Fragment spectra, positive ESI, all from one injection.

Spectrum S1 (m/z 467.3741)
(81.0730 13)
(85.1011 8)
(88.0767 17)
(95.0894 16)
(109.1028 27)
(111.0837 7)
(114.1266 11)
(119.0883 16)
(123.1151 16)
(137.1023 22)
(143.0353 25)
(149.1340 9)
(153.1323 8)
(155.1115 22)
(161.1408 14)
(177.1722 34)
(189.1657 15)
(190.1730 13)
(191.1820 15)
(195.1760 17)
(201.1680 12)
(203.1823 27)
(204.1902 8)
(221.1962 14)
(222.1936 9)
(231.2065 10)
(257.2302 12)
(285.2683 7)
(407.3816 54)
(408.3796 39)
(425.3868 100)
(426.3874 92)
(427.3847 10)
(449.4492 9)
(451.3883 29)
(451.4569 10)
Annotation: Fragments with one fitting formula: 114.1266 C7H16N+, 109.1028 C8H13+, 88.0767 C4H10NO+, 85.1011 C6H13+. No confident formula. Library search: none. Elutes at 1055 s.

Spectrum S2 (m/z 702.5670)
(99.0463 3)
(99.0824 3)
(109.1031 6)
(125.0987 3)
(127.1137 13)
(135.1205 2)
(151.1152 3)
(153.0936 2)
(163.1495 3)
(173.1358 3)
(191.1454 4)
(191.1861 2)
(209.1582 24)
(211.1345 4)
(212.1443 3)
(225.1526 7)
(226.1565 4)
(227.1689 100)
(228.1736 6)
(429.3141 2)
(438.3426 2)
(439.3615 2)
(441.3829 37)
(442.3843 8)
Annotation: Best ion formula, uncertain: C43H76NO6+. A better scan would help confirm this. Confidence 0.72. Elutes at 1060 s.

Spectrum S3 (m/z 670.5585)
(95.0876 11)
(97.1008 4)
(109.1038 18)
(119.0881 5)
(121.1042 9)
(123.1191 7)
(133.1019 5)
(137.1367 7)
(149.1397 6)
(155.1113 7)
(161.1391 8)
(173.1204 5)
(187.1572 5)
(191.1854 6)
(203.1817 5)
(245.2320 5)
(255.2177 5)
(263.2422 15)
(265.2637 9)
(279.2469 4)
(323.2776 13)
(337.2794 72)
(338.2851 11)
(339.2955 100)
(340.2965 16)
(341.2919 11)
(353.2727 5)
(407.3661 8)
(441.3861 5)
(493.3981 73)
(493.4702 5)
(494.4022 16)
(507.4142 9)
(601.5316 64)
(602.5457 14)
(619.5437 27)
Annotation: Best ion formula, uncertain: C39H76NO7+. Confidence 0.57. Elutes at 1054 s.

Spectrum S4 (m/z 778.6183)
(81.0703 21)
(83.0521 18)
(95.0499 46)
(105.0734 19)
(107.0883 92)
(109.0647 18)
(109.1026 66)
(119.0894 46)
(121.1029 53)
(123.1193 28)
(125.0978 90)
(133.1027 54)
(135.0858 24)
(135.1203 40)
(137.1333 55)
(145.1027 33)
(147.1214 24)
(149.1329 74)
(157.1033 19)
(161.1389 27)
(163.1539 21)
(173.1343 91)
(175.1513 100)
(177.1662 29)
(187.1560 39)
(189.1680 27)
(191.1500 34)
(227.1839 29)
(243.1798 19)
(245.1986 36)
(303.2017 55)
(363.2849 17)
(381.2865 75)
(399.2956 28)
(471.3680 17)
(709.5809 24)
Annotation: Best ion formula, uncertain: C46H84NO8+. A better scan would help confirm this. Confidence 0.60. Elutes at 1044 s.

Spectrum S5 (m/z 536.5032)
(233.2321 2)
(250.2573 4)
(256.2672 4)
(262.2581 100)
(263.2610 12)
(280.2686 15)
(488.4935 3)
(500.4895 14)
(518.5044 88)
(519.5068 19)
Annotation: Composition C34H66NO3+; not identified further. A better scan would help confirm this. Some main peaks are unassigned, so the spectrum may be mixed. Elutes at 1053 s.

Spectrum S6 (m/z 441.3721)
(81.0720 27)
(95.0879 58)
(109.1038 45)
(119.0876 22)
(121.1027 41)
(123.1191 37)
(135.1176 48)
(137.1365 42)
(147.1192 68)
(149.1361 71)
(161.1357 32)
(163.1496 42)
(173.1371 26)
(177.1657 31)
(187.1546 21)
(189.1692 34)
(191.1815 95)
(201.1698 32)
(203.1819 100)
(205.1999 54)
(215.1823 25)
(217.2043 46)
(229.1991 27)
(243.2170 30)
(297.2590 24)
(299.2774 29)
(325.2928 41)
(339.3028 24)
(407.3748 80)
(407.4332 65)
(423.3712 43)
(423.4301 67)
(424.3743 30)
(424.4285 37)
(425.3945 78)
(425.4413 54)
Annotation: No confident formula. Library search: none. Elutes at 1048 s.

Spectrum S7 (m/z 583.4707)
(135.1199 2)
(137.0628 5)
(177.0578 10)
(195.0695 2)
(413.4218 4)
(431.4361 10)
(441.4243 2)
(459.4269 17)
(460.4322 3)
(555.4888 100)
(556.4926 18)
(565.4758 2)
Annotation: Best ion formula, uncertain: C38H63O4+. A better scan would help confirm this. Some main peaks are unassigned, so the spectrum may be mixed. Elutes at 1051 s.

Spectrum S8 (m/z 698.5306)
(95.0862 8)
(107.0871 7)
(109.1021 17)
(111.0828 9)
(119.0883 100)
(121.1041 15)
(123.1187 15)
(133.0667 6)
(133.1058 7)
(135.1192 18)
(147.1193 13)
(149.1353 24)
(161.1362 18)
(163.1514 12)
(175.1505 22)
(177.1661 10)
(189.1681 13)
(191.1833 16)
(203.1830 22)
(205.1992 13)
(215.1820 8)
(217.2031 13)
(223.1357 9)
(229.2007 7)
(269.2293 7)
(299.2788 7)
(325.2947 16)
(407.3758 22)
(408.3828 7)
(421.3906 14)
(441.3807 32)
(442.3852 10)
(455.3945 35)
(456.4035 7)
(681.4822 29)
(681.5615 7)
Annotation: Fragments with one fitting formula: 109.1021 C8H13+, 107.0871 C8H11+, 95.0862 C7H11+. No confident formula. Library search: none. Elutes at 1049 s.

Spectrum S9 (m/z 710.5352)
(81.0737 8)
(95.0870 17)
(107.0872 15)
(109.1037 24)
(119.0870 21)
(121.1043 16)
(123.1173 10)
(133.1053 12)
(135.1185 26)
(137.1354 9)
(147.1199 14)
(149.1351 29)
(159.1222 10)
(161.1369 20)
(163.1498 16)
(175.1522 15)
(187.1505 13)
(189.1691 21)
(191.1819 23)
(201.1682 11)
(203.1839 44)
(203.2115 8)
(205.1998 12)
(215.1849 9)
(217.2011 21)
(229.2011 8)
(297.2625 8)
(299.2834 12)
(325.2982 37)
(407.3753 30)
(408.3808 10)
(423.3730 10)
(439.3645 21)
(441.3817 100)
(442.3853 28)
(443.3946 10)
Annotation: Best ion formula, uncertain: C44H72NO6+. A better scan would help confirm this. Elutes at 1053 s.

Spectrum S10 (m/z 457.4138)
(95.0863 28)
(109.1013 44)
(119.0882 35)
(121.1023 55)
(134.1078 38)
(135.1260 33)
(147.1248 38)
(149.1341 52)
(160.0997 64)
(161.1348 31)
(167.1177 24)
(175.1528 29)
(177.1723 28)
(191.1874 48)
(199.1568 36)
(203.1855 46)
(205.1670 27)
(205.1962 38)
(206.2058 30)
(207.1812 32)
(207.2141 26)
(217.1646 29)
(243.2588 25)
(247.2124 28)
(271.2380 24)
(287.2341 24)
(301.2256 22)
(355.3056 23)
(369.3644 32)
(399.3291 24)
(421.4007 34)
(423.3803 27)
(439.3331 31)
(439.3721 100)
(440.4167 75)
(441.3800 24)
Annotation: Fragments with one fitting formula: 95.0863 C7H11+. No confident formula. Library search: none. Elutes at 1055 s.

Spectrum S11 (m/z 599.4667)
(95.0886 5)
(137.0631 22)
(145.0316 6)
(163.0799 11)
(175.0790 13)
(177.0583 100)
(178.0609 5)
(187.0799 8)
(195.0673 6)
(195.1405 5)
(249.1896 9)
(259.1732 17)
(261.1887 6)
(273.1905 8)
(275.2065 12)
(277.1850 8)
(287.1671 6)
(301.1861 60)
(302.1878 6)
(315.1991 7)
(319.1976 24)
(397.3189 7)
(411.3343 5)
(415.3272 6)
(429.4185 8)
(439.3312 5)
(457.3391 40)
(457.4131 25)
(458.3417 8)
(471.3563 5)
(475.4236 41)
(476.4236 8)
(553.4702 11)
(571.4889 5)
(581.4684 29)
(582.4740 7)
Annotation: Composition C38H63O5+; not identified further. A better scan would help confirm this. Some main peaks are unassigned, so the spectrum may be mixed. Elutes at 1052 s.

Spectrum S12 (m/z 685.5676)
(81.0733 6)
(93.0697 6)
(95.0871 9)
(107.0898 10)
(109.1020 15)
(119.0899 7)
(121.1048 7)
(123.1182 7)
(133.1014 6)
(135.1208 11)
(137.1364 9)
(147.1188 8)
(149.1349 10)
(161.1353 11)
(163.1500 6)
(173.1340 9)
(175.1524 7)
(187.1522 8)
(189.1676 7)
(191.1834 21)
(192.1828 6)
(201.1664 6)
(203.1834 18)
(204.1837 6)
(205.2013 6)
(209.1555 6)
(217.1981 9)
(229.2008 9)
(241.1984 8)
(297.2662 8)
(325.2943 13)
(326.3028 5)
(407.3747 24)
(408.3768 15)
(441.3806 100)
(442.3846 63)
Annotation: Fragments with one fitting formula: 109.1020 C8H13+, 95.0871 C7H11+. No confident formula. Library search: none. Elutes at 1047 s.

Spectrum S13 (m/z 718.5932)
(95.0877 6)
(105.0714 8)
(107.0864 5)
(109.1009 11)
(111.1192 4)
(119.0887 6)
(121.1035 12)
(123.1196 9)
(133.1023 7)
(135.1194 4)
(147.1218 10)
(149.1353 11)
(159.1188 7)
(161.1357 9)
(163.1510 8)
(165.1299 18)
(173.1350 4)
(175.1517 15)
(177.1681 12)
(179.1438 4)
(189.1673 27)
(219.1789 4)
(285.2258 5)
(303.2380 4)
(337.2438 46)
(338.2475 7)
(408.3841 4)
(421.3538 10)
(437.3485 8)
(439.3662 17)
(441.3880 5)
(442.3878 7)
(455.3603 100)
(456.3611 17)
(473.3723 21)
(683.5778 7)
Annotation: Best ion formula, uncertain: C44H80NO6+. A better scan would help confirm this. Confidence 0.67. Elutes at 1059 s.

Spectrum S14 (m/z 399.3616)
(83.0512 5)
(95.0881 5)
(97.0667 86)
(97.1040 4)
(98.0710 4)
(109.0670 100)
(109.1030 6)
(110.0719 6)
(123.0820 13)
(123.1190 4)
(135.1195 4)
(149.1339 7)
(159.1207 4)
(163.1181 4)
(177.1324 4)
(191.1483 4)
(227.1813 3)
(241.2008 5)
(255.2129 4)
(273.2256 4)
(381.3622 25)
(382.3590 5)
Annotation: Fragments with one fitting formula: 123.0820 C8H11O+. No confident formula. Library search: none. Elutes at 1052 s.

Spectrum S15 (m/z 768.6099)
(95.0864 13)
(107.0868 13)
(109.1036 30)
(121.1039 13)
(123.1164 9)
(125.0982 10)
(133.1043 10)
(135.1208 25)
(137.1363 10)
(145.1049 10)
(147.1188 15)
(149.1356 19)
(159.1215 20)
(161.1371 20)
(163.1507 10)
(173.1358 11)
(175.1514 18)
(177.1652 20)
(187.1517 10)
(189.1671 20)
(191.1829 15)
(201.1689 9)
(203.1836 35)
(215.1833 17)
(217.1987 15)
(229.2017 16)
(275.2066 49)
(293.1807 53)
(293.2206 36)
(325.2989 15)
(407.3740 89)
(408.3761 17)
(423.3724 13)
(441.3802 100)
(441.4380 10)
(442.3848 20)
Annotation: Best ion formula, uncertain: C48H82NO6+. A better scan would help confirm this. Confidence 0.83. Elutes at 1057 s.

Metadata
Source given for the study: eudicotyledons
Acquired on: Maxis II q-TOF
Preparation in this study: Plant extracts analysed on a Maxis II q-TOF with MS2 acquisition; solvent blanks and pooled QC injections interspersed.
Project: Various plant parts
